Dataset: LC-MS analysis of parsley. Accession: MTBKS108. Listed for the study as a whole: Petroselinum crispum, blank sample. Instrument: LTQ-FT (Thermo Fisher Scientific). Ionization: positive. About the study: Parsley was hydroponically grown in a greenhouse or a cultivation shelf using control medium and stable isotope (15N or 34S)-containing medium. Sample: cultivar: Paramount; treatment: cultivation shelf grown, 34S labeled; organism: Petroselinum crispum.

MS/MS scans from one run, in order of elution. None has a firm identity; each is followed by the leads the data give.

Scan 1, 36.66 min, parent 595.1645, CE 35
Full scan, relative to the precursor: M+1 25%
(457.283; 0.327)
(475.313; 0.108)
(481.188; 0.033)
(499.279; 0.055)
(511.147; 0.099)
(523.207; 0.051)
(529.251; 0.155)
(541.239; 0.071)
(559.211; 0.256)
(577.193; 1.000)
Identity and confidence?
Tentative composition C27H31O15+. This scan alone may not settle the call. Much of the strong signal is not assigned to this ion.

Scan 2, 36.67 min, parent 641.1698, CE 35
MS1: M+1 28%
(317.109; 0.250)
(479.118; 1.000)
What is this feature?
Mass differences fit C6H10O5 to 479.118. Tentative composition C28H33O17+. This scan alone may not settle the call.
Chance of each structure for C28H33O17 [M]+: 0.18 Petunidin 3,5-O-diglucoside, COc1cc(-c2[o+]c3cc(O)cc(OC4OC(CO)C(O)C(O)C4O)c3cc2OC2OC(CO)C(O)C(O)C2O)cc(O)c1O; 0.03 COc1cc(-c2[o+]c3cc(OC4OC(CO)C(O)C(O)C4O)cc(O)c3cc2OC2OC(CO)C(O)C(O)C2O)cc(O)c1O; 0.79 something else

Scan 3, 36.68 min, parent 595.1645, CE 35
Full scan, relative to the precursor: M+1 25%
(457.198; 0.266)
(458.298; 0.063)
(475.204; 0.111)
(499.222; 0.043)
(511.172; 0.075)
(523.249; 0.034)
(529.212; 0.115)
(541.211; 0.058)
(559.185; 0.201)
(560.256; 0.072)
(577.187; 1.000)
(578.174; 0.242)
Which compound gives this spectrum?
Tentative composition C27H31O15+. This scan alone may not settle the call. Much of the strong signal is not assigned to this ion.

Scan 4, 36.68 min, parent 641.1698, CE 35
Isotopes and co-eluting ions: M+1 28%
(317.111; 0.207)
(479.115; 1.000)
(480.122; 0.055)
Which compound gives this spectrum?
Tentative composition C28H33O17+. This scan alone may not settle the call.

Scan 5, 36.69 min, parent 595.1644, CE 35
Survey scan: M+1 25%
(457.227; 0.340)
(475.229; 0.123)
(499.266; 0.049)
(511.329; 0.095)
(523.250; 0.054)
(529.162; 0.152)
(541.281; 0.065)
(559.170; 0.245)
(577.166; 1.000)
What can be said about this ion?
Tentative composition C27H31O15+. This scan alone may not settle the call. Much of the strong signal is not assigned to this ion.

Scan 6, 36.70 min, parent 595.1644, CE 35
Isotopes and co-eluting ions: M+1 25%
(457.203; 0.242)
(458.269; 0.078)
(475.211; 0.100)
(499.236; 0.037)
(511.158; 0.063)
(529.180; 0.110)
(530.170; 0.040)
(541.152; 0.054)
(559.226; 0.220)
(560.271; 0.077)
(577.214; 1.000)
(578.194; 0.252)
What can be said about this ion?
Tentative composition C27H31O15+. This scan alone may not settle the call. Much of the strong signal is not assigned to this ion.

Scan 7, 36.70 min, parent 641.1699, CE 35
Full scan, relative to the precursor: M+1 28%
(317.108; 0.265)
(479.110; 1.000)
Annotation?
Tentative composition C28H33O17+. This scan alone may not settle the call. Much of the strong signal is not assigned to this ion.

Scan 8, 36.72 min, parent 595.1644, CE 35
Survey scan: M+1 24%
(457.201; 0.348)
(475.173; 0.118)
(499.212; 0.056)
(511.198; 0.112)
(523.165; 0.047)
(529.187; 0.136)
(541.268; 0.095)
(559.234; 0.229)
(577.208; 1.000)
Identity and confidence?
Tentative composition C27H31O15+. This scan alone may not settle the call. Much of the strong signal is not assigned to this ion.

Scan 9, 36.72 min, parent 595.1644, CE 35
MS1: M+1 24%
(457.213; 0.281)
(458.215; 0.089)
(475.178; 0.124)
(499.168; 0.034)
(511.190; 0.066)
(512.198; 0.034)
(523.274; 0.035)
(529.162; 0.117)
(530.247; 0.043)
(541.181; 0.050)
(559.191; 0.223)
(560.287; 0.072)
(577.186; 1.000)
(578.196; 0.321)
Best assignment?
Tentative composition C27H31O15+. This scan alone may not settle the call. Much of the strong signal is not assigned to this ion.

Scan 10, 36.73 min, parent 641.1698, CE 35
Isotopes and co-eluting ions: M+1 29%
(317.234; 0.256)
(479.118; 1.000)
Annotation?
Mass differences fit C6H10O5 to 479.118. Ion C28H33O17+, likely [M]+ of C28H33O17; structure open.
Chance of each structure for C28H33O17 [M]+: 0.29 Petunidin 3,5-O-diglucoside, COc1cc(-c2[o+]c3cc(O)cc(OC4OC(CO)C(O)C(O)C4O)c3cc2OC2OC(CO)C(O)C(O)C2O)cc(O)c1O; 0.05 COc1cc(-c2[o+]c3cc(OC4OC(CO)C(O)C(O)C4O)cc(O)c3cc2OC2OC(CO)C(O)C(O)C2O)cc(O)c1O; 0.66 something else

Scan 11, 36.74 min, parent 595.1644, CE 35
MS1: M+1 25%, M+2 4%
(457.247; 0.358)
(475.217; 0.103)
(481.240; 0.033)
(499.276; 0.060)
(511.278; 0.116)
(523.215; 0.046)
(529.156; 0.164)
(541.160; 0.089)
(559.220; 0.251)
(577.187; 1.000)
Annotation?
Tentative composition C27H31O15+. This scan alone may not settle the call. Much of the strong signal is not assigned to this ion.

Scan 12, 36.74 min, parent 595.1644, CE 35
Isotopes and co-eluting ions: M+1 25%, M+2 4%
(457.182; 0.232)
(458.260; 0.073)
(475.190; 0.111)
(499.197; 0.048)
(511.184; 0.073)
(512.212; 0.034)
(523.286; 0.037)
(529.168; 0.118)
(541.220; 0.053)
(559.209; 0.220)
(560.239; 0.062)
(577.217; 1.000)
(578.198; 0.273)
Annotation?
Tentative composition C27H31O15+. This scan alone may not settle the call. Much of the strong signal is not assigned to this ion.

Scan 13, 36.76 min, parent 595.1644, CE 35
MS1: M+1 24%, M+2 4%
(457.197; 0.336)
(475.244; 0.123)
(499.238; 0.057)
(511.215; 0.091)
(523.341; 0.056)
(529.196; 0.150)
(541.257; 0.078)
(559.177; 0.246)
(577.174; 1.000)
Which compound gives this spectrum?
Tentative composition C27H31O15+. This scan alone may not settle the call. Much of the strong signal is not assigned to this ion.

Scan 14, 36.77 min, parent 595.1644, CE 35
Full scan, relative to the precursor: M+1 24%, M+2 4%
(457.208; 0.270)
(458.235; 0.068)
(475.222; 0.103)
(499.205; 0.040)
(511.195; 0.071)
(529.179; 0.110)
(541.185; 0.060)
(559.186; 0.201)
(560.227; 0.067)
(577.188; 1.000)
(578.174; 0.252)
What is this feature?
Tentative composition C27H31O15+. This scan alone may not settle the call. Much of the strong signal is not assigned to this ion.

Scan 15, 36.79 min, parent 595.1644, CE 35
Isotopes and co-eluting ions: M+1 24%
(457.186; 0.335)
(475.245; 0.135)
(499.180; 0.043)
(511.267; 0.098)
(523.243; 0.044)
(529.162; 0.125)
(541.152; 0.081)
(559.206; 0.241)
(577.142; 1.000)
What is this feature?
Tentative composition C27H31O15+. This scan alone may not settle the call. Much of the strong signal is not assigned to this ion.
